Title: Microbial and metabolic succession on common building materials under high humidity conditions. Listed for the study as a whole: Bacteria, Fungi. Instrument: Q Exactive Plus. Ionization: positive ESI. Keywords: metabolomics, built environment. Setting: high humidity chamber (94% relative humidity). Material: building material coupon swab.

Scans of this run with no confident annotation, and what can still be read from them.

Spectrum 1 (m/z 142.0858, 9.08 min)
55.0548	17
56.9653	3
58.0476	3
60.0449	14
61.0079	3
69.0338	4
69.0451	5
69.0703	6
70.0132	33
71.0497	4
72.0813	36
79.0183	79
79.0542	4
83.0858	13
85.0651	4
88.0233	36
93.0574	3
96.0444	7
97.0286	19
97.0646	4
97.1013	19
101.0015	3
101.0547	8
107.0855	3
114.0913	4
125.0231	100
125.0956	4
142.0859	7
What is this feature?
Precursor loses C2H7N to 97.0286. Fragments: 97.0286 C5H5O2+, 83.0858 C6H11+, 79.0183 C5H3O+, 72.0813 C4H10N+, 60.0449 C2H6NO+, 55.0548 C4H7+. Composition C7H12NO2+; not identified further.

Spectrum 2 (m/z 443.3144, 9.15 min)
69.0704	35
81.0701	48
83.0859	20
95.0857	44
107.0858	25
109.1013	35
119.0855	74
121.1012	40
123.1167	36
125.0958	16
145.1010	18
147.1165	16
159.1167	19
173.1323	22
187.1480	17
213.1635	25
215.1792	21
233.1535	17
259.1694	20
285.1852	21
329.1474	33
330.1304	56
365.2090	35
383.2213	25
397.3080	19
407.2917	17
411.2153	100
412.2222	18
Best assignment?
Assigned ions: 119.0855 C9H11+, 81.0701 C6H9+. Ion formula probably C28H43O4+.

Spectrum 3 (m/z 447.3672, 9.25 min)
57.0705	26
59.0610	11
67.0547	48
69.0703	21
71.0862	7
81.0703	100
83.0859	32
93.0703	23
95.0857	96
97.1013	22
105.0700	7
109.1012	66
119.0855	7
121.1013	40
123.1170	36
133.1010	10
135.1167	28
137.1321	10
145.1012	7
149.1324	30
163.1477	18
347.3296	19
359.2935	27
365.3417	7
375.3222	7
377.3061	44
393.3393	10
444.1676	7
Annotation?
Assigned ions: 109.1012 C8H13+, 95.0857 C7H11+, 81.0703 C6H9+. Ion formula probably C25H51O6+.

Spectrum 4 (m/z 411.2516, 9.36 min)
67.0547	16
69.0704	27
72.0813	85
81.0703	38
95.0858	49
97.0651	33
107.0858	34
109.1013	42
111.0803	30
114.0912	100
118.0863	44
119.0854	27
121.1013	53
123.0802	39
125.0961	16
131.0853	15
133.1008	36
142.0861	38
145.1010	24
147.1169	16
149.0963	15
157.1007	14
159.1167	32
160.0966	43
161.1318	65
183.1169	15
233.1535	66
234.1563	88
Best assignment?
Low-mass fragments fit 161.1318 C12H17+, 160.0966 C7H14NO3+, 121.1013 C9H13+, 118.0863 C5H12NO2+, 114.0912 C6H12NO+, 109.1013 C8H13+, 95.0858 C7H11+, 72.0813 C4H10N+. Formula: undetermined. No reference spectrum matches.

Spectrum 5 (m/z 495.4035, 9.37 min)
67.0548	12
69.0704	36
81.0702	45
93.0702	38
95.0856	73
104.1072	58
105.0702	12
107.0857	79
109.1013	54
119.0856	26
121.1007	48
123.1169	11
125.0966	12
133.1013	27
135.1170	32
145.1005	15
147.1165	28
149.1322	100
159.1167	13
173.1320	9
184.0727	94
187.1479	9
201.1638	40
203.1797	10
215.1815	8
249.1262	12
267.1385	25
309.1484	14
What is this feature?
Low-mass fragments fit 149.1322 C11H17+, 121.1007 C9H13+, 109.1013 C8H13+, 107.0857 C8H11+, 104.1072 C5H14NO+, 95.0856 C7H11+, 93.0702 C7H9+, 81.0702 C6H9+. Often a marker: 104.1072 (choline); isomers are possible. Formula: undetermined. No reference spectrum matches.

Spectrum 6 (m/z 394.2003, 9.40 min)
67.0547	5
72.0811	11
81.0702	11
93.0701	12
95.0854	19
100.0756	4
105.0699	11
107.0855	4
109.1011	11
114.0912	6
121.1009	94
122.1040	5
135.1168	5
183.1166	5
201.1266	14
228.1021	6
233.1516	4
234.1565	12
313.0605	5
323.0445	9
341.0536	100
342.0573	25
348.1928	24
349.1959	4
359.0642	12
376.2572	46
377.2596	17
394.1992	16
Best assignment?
Low-mass fragments fit 121.1009 C9H13+, 114.0912 C6H12NO+, 109.1011 C8H13+, 105.0699 C8H9+, 95.0854 C7H11+, 93.0701 C7H9+, 81.0702 C6H9+, 72.0811 C4H10N+. Formula: undetermined. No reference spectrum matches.

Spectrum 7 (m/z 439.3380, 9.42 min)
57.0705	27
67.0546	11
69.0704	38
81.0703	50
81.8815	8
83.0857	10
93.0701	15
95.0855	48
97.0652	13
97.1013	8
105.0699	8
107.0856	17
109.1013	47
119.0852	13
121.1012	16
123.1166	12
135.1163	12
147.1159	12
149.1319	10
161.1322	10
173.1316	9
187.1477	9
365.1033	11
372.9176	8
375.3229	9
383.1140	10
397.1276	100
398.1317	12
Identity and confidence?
Low-mass fragments fit 121.1012 C9H13+, 109.1013 C8H13+, 107.0856 C8H11+, 95.0855 C7H11+, 93.0701 C7H9+, 81.0703 C6H9+, 69.0704 C5H9+, 57.0705 C4H9+. Formula: undetermined. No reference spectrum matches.

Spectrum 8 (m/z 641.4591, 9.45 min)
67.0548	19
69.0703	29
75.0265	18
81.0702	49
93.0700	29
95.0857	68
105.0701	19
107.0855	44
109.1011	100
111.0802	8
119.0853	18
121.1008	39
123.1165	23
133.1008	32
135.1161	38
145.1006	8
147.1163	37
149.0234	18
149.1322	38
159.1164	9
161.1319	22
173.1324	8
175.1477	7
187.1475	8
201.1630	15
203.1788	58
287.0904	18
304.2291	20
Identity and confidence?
Ion formula probably C36H65O9+. This ion alone may not settle the call.

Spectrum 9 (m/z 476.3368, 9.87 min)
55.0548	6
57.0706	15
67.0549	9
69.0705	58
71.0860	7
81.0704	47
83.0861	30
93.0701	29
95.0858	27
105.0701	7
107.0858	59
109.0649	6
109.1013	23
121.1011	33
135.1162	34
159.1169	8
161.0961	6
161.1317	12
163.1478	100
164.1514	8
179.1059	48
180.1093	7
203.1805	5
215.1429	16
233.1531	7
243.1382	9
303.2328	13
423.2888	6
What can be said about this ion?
Low-mass fragments fit 163.1478 C12H19+, 135.1162 C10H15+, 121.1011 C9H13+, 107.0858 C8H11+, 93.0701 C7H9+, 83.0861 C6H11+, 81.0704 C6H9+, 69.0705 C5H9+. Ranked ion formulas (unconfirmed): C28H46NO5+, score 0.45; C25H50NO5S+, score 0.11. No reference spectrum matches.

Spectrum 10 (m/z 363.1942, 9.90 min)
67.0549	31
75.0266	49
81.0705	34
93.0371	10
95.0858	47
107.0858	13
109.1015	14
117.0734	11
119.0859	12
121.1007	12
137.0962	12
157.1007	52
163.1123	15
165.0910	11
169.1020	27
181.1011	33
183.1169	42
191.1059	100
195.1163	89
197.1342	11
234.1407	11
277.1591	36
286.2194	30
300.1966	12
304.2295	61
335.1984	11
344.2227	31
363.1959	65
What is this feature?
Ion formula probably C24H27O3+.

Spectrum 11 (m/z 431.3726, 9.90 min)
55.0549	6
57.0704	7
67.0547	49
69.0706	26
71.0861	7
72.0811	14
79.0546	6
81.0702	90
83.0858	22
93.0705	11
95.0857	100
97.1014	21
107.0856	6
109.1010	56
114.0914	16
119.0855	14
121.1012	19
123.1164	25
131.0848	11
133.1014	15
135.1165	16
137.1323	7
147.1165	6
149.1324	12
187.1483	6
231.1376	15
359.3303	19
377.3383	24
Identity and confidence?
Low-mass fragments fit 123.1164 C9H15+, 109.1010 C8H13+, 97.1014 C7H13+, 95.0857 C7H11+, 83.0858 C6H11+, 81.0702 C6H9+, 69.0706 C5H9+, 67.0547 C5H7+. Ranked ion formulas (unconfirmed): C26H47N4O+, score 0.20. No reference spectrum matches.

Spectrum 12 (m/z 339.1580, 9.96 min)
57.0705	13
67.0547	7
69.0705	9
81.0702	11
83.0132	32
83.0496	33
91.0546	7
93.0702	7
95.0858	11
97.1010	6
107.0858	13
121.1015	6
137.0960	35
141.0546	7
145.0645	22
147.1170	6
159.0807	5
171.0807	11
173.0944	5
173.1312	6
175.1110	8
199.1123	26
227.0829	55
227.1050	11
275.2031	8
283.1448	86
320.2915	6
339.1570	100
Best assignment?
Low-mass fragments fit 137.0960 C9H13O+, 107.0858 C8H11+, 95.0858 C7H11+, 83.0496 C5H7O+, 83.0132 C4H3O2+, 81.0702 C6H9+, 69.0705 C5H9+, 57.0705 C4H9+. Formula: undetermined. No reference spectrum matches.

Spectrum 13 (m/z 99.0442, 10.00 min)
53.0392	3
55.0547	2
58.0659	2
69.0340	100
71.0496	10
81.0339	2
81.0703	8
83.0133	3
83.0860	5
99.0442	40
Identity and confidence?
Precursor loses CO to 71.0496, CH2O to 69.0340. Peaks explained: 71.0496 C4H7O+, 69.0340 C4H5O+. Ion formula probably C5H7O2+.

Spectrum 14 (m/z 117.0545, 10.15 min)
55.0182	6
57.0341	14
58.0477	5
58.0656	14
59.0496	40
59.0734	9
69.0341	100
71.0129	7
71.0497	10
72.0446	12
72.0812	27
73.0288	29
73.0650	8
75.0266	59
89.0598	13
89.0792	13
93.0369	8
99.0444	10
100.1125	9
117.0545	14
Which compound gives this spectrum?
Precursor loses H2O to 99.0444, CO to 89.0598, CH2O2 to 71.0497, C2H4O2 to 57.0341. Assigned ions: 99.0444 C5H7O2+, 89.0598 C4H9O2+, 73.0288 C3H5O2+, 69.0341 C4H5O+, 59.0496 C3H7O+, 57.0341 C3H5O+. Likely formula C5H8O3 ([M+H]+, ion C5H9O3+).

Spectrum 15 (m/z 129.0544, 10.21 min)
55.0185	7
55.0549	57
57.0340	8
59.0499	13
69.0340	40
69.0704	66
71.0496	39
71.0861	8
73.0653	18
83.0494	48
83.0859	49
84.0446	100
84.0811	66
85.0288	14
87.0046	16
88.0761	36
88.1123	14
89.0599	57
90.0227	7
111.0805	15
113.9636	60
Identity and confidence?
Precursor loses CH2O2 to 83.0494, C2H4O2 to 69.0340, C2H2O3 to 55.0549. Low-mass fragments fit 89.0599 C4H9O2+, 84.0446 C4H6NO+, 83.0494 C5H7O+, 73.0653 C4H9O+, 71.0496 C4H7O+, 69.0704 C5H9+, 69.0340 C4H5O+, 55.0549 C4H7+. Often a marker: 89.0599 (polyethylene glycol unit), 84.0446 (glutamate or glutamine fragment); isomers are possible. Formula: undetermined. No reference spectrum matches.

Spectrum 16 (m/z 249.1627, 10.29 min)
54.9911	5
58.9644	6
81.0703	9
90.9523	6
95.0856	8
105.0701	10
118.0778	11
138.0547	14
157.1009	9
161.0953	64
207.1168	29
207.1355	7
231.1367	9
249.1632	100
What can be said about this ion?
Precursor loses C3H6 to 207.1168. Ion formula probably C19H21+. This ion alone may not settle the call.

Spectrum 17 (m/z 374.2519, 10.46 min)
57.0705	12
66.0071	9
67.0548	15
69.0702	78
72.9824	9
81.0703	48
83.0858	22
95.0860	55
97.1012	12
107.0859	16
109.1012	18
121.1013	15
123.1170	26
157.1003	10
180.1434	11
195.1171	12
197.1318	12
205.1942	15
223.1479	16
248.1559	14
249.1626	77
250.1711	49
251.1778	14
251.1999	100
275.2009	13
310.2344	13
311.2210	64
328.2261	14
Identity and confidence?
Fragments: 311.2210 C18H31O4+, 251.1999 C16H27O2+, 95.0860 C7H11+, 69.0702 C5H9+. Ion formula probably C19H36NO6+.

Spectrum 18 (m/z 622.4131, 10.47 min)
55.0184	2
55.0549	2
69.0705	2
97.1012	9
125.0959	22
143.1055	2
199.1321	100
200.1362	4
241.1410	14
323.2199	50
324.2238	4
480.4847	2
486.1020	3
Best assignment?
Low-mass fragments fit 125.0959 C8H13O+, 97.1012 C7H13+. Formula: undetermined. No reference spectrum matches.

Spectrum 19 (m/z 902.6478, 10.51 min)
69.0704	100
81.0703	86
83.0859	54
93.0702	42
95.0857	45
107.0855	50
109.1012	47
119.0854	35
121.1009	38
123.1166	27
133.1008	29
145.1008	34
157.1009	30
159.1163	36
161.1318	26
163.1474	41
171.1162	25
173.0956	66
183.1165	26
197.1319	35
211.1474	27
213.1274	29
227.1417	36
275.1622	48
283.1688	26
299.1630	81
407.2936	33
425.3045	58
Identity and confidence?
Low-mass fragments fit 163.1474 C12H19+, 109.1012 C8H13+, 107.0855 C8H11+, 95.0857 C7H11+, 93.0702 C7H9+, 83.0859 C6H11+, 81.0703 C6H9+, 69.0704 C5H9+. Formula: undetermined. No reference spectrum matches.
